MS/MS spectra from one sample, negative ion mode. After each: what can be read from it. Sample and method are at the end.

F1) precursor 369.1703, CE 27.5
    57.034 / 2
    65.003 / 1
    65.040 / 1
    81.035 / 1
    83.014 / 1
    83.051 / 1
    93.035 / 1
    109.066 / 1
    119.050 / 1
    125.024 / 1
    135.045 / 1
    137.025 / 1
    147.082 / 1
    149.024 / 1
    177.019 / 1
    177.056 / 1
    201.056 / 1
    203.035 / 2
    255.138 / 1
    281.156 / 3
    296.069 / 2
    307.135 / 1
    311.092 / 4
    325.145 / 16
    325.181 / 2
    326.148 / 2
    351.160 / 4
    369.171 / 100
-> Ion formula probably C22H25O5-. (p = 0.69).
Peak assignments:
- 57.034: C3H5O-
- 65.003: C4HO-
- 65.040: C5H5-
- 81.035: C5H5O-
- 83.014: C4H3O2-
- 83.051: C5H7O-
- 93.035: C6H5O-
- 109.066: C7H9O-
- 119.050: C8H7O-
- 125.024: C6H5O3-
- 135.045: C8H7O2-
- 137.025: C7H5O3-
- 147.082: C10H11O-
- 149.024: C8H5O3-
- 177.019: C9H5O4- loss of C13H20O
- 177.056: C10H9O3- loss of C12H16O2
- 201.056: C12H9O3- loss of C10H16O2
- 203.035: C11H7O4- loss of C11H18O
- 281.156: C19H21O2- loss of C3H4O3
- 307.135: C20H19O3- loss of C2H6O2
- 311.092: C18H15O5- loss of C4H10
- 325.145: C20H21O4- loss of C2H4O
- 325.181: C21H25O3- loss of CO2
- 351.160: C22H23O4- loss of H2O
- 369.171: C22H25O5- precursor
Possible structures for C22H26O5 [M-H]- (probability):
- Calanolide A, CCCc1cc(=O)oc2c3c(c4c(c12)OC(C)(C)C=C4)OC(C)C(C)C3O 0.25
- something else 0.75

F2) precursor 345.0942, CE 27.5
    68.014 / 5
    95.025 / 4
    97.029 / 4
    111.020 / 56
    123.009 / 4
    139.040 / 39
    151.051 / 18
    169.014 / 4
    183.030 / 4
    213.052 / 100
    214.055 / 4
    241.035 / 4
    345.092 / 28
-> C13H17N2O9-; most likely C13H18N2O9 as [M-H]-. No structure assigned. Likely class: Pyrimidine nucleosides. (p = 0.81).
Peak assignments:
- 68.014: C3H2NO-
- 97.029: C5H5O2-
- 111.020: C4H3N2O2-
- 139.040: C7H7O3-
- 151.051: C7H7N2O2- loss of C6H10O7
- 213.052: C8H9N2O5- loss of C5H8O4
- 345.092: C13H17N2O9- precursor
Possible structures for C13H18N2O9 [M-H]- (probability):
- O=C(O)C(O)CCn1c(=O)ccn(C2OC(CO)C(O)C2O)c1=O (in silico) 0.14
- something else 0.86

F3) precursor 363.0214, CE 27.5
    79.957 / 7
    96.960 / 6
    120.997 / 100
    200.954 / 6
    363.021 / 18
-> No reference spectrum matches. Ranked ion formulas (unconfirmed): C16H12ClN2O4S- 0.67. If right, neutral C16H13ClN2O4S, [M-H]-. Under C16H12ClN2O4S-: main product ions: 120.997 C3H5O3S-, 96.960 HO4S-.

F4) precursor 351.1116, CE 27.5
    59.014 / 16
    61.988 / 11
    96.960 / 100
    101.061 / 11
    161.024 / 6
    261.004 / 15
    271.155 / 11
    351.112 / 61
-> Ion formula probably C14H23O8S-. (p = 0.81).
Peak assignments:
- 59.014: C2H3O2-
- 96.960: HO4S-
- 101.061: C5H9O2-
- 161.024: C9H5O3- loss of C5H18O5S
- 271.155: C14H23O5- loss of SO3
- 351.112: C14H23O8S- precursor

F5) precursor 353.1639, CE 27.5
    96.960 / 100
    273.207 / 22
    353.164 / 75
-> Ion formula probably C15H29O7S-. (p = 0.77).
Peak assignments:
- 96.960: HO4S-
- 273.207: C15H29O4- loss of SO3
- 353.164: C15H29O7S- precursor

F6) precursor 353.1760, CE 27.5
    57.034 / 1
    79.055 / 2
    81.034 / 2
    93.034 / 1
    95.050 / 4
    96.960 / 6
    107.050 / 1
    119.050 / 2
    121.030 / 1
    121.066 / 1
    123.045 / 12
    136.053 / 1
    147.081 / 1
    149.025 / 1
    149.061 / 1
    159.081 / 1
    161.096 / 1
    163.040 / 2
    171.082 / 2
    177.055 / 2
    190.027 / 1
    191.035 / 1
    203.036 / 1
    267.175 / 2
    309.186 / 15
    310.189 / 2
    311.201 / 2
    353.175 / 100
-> C22H25O4-; most likely C22H26O4 as [M-H]-. No structure assigned. (p = 0.83).
Peak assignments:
- 57.034: C3H5O-
- 79.055: C6H7-
- 81.034: C5H5O-
- 93.034: C6H5O-
- 95.050: C6H7O-
- 107.050: C7H7O-
- 119.050: C8H7O-
- 121.030: C7H5O2-
- 121.066: C8H9O-
- 123.045: C7H7O2-
- 147.081: C10H11O-
- 149.025: C8H5O3-
- 149.061: C9H9O2-
- 159.081: C11H11O- loss of C11H14O3
- 163.040: C9H7O3- loss of C13H18O
- 171.082: C12H11O- loss of C10H14O3
- 177.055: C10H9O3- loss of C12H16O
- 191.035: C10H7O4- loss of C12H18
- 203.036: C11H7O4- loss of C11H18
- 309.186: C21H25O2- loss of CO2
- 353.175: C22H25O4- precursor

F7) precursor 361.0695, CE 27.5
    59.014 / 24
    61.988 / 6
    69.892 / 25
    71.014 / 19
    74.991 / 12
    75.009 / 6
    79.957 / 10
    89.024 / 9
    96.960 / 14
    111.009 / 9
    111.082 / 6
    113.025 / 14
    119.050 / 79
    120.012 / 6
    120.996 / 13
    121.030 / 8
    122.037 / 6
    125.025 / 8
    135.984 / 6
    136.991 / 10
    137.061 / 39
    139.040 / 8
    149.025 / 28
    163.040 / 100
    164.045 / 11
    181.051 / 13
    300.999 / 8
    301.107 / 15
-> Ion formula probably C15H18ClO8-. (p = 0.69).
Peak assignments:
- 59.014: C2H3O2-
- 71.014: C3H3O2-
- 75.009: C2H3O3-
- 89.024: C3H5O3-
- 111.009: C5H3O3-
- 111.082: C7H11O-
- 113.025: C5H5O3-
- 119.050: C8H7O-
- 121.030: C7H5O2-
- 125.025: C6H5O3-
- 137.061: C8H9O2-
- 139.040: C7H7O3-
- 149.025: C8H5O3-
- 163.040: C9H7O3- loss of C6H11ClO5
- 181.051: C9H9O4- loss of C6H9ClO4
Possible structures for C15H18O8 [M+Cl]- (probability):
- O=C(O)C=Cc1ccccc1OC1OC(CO)C(O)C(O)C1O 0.10
- something else 0.90

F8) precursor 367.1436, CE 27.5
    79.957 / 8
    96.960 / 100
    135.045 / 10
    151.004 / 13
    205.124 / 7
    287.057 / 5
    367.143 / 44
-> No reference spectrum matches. Ranked ion formulas (unconfirmed): C15H27O8S- 0.22.

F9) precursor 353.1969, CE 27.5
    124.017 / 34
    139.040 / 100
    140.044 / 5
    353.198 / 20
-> Ion formula probably C19H29O6-. (p = 0.82).
Peak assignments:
- 124.017: C6H4O3-•
- 139.040: C7H7O3-
- 353.198: C19H29O6- precursor

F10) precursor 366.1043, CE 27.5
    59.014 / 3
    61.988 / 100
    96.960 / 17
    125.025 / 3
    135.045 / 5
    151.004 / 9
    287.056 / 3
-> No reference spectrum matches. Ranked ion formulas (unconfirmed): C13H20NO11- 0.86.

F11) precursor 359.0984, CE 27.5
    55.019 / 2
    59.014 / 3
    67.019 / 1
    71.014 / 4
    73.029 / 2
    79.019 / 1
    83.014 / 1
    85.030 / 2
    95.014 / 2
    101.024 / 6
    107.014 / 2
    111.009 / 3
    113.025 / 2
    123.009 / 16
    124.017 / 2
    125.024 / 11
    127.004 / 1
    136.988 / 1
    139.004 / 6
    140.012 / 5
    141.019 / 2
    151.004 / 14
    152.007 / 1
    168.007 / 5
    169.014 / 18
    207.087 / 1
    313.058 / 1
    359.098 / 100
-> Tentatively CCOC1OC(COC(=O)c2cc(O)c(O)c(O)c2)C(O)C(O)C1O or a related isomer (C15H20O10, [M-H]-). (p = 0.51).
Peak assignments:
- 55.019: C3H3O-
- 59.014: C2H3O2-
- 71.014: C3H3O2-
- 73.029: C3H5O2-
- 79.019: C5H3O-
- 83.014: C4H3O2-
- 85.030: C4H5O2-
- 95.014: C5H3O2-
- 101.024: C4H5O3-
- 111.009: C5H3O3-
- 113.025: C5H5O3-
- 124.017: C6H4O3-•
- 125.024: C6H5O3-
- 140.012: C6H4O4-•
- 141.019: C6H5O4-
- 168.007: C7H4O5-•
- 169.014: C7H5O5- loss of C8H14O5
- 207.087: C8H15O6- loss of C7H4O4
- 359.098: C15H19O10- precursor

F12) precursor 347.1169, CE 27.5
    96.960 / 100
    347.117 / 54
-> C15H23O7S-; most likely C15H24O7S as [M-H]-. No structure assigned. (p = 0.89).
Peak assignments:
- 96.960: HO4S-
- 347.117: C15H23O7S- precursor

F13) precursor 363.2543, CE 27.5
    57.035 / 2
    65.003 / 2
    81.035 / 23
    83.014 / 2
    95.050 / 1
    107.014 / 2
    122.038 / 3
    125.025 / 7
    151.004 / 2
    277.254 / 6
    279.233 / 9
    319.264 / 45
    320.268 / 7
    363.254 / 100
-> Tentatively 1-(2,4,6-trihydroxyphenyl)hexadecan-1-one, CCCCCCCCCCCCCCCC(=O)c1c(O)cc(O)cc1O or a related isomer (C22H36O4, [M-H]-). (p = 0.52).
Peak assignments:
- 57.035: C3H5O-
- 81.035: C5H5O-
- 83.014: C4H3O2-
- 125.025: C6H5O3-
- 277.254: C19H33O- loss of C3H2O3
- 279.233: C18H31O2- loss of C4H4O2
- 319.264: C21H35O2- loss of CO2
- 363.254: C22H35O4- precursor
Possible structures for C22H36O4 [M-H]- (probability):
- 1-(2,4,6-trihydroxyphenyl)hexadecan-1-one, CCCCCCCCCCCCCCCC(=O)c1c(O)cc(O)cc1O 0.39
- something else 0.61

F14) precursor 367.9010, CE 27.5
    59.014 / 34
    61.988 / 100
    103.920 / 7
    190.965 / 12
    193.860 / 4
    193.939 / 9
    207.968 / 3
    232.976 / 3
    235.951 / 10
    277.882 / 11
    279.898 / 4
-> Reads as inorganic or metal-containing ion. (p = 0.80).

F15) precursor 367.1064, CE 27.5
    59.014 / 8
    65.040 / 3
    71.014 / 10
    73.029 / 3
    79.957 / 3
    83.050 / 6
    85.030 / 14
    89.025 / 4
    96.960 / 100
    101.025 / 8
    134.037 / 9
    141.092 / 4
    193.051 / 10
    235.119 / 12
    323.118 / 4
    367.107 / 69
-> C14H23O9S-; most likely C14H24O9S as [M-H]-. No structure assigned. (p = 0.76).
Peak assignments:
- 59.014: C2H3O2-
- 71.014: C3H3O2-
- 83.050: C5H7O-
- 85.030: C4H5O2-
- 89.025: C3H5O3-
- 96.960: HO4S-
- 101.025: C4H5O3-
- 193.051: C10H9O4- loss of C4H14O5S
- 235.119: C10H19O6- loss of C4H4O3S
- 367.107: C14H23O9S- precursor

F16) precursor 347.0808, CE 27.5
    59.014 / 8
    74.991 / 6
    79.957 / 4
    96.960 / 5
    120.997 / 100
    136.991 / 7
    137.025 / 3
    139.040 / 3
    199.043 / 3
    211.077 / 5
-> C14H19O8S-; most likely C14H20O8S as [M-H]-. No structure assigned. (p = 0.82).
Peak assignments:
- 59.014: C2H3O2-
- 74.991: C2H3OS-
- 96.960: HO4S-
- 120.997: C3H5O3S-
- 136.991: C3H5O4S-

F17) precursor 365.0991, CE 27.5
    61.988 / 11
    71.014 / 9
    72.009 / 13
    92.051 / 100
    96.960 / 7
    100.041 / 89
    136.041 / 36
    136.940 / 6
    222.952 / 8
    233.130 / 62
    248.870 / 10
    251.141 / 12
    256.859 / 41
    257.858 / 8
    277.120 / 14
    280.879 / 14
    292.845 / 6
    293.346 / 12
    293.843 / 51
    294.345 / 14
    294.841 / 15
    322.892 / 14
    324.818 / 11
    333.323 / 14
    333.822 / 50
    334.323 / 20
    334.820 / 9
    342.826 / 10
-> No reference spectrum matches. Ranked ion formulas (unconfirmed): C16H17N2O8- 0.45. Low-mass fragments fit 100.041 C4H6NO2-, 92.051 C6H6N-, 72.009 C2H2NO2-, 71.014 C3H3O2-.

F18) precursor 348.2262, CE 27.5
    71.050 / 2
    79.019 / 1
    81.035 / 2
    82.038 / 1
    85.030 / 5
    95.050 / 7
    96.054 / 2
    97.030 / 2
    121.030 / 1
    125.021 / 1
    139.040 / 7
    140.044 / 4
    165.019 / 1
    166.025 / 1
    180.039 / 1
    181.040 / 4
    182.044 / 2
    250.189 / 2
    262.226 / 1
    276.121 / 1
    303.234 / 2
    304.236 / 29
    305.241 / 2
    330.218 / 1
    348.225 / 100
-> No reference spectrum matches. No formula scored well. Losses from the precursor: CO2 to 304.236. Low-mass fragments fit 139.040 C7H7O3-, 97.030 C5H5O2-, 95.050 C6H7O-, 85.030 C4H5O2-, 81.035 C5H5O-, 71.050 C4H7O-.

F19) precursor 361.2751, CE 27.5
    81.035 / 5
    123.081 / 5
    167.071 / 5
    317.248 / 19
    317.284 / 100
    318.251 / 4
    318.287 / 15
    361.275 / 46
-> C23H37O3-; most likely C23H38O3 as [M-H]-. No structure assigned.

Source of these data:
Source given for the study: Syzygium hancei
Instrument: Q Exactive
Dataset: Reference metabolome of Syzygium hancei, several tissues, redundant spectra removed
